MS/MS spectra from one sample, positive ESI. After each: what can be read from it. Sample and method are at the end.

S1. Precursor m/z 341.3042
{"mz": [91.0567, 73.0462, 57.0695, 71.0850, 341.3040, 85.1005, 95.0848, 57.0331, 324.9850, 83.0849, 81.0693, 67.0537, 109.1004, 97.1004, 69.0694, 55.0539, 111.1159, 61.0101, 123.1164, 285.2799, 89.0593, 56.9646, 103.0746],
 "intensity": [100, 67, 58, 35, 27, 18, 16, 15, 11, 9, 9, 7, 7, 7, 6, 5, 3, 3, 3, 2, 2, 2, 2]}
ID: The ion is C21H41O3+. Some main peaks are unassigned, so the spectrum may be mixed. Eluted at 430 s.

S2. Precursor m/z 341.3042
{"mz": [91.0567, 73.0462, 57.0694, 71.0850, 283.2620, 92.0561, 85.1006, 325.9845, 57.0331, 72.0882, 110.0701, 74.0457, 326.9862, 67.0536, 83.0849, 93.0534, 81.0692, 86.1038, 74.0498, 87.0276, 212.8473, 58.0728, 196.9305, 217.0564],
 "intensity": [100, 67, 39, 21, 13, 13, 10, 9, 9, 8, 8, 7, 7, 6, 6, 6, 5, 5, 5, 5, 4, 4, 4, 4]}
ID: The ion is C21H41O3+. A better scan would help confirm this. Some main peaks are unassigned, so the spectrum may be mixed. Eluted at 431 s.

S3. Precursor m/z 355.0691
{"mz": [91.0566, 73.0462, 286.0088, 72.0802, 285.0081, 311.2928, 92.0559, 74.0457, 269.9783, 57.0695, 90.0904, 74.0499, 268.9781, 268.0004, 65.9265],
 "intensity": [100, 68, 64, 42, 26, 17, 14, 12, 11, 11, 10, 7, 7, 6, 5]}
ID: Fragments with one fitting formula: 90.0904 C4H12NO+, 72.0802 C4H10N+, 57.0695 C4H9+. Eluted at 431 s.

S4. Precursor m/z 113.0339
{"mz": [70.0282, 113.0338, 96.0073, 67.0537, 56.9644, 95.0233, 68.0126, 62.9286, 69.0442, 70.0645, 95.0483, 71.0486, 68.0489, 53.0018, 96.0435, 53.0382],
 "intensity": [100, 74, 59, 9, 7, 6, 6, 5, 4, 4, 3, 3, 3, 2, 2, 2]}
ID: Tentatively Uracil, O=c1cc[nH]c(=O)[nH]1 (C4H4N2O2, [M+H]+). Likely class: Diazines. Confidence 0.61. Eluted at 431 s.
Assigned peaks: 68.0126: C3H2NO+ loss of CH3NO | 69.0442: C3H5N2+ loss of CO2 | 70.0282: C3H4NO+ loss of HNCO | 95.0233: C4H3N2O+ loss of H2O | 96.0073: C4H2NO2+ loss of NH3 | 113.0338: precursor
Candidates for C4H4N2O2 [M+H]+, with the chance of each: Uracil, O=c1cc[nH]c(=O)[nH]1 61% | none of these 39%

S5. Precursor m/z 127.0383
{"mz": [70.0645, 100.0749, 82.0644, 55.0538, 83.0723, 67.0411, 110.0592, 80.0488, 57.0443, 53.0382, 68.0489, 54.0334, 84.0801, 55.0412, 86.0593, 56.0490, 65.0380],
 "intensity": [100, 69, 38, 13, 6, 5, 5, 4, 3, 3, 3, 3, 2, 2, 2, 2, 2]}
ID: Fragments with one fitting formula: 55.0538 C4H7+. Eluted at 432 s.

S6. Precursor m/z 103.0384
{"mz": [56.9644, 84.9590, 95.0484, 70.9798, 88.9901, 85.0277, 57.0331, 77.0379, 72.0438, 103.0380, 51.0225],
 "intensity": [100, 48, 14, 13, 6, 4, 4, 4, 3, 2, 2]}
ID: Ion formula probably C4H7O3+. This spectrum alone may not be enough to confirm it. Some main peaks are unassigned, so the spectrum may be mixed. Eluted at 432 s.

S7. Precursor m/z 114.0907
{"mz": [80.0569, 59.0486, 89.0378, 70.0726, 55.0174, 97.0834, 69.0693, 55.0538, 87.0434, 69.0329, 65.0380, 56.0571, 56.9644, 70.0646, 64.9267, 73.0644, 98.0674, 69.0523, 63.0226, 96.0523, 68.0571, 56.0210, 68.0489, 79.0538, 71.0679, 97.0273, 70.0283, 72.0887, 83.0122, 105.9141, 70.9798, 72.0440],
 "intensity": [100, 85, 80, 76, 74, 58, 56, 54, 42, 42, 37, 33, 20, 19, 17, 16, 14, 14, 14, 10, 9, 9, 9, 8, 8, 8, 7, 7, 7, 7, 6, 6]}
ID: Likely formula C6H11NO ([M+H]+, ion C6H12NO+). Some main peaks are unassigned, so the spectrum may be mixed. Eluted at 432 s.

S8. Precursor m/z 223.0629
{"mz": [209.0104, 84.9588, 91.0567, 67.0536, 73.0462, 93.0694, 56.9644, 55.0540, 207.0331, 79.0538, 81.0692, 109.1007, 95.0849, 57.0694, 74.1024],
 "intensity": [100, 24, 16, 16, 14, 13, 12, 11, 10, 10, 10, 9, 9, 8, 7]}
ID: Fragments with one fitting formula: 95.0849 C7H11+, 93.0694 C7H9+, 81.0692 C6H9+, 79.0538 C6H7+, 67.0536 C5H7+, 57.0694 C4H9+, 55.0540 C4H7+. Eluted at 432 s.

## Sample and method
Organism: Homo sapiens
Acquired on: Orbitrap Fusion Lumos
Study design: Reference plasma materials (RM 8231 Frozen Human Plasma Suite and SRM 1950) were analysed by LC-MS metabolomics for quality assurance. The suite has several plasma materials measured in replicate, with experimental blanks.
Material: plasma (NIST RM 8231 suite)
Extract: cold ethanol protein precipitation
Method: C18 HSS T3, positive mode
Group: suite 1 material C
Dataset: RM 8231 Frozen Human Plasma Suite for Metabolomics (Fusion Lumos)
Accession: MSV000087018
